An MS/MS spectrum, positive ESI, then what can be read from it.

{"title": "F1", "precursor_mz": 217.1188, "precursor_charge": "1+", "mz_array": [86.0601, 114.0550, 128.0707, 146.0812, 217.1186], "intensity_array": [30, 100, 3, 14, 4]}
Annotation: Fragments with one fitting formula: 146.0812 C6H12NO3+, 114.0550 C5H8NO2+, 86.0601 C4H8NO+. RT = 51 s

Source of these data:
Source given for the study: environmental samples
Instrument: Q Exactive
Method: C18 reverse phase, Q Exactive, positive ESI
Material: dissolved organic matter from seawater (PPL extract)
Extract: solid phase extraction (PPL), methanol
Title: Lab ETNP 2017 and 2018
Keywords: DOM, marine metabolomes
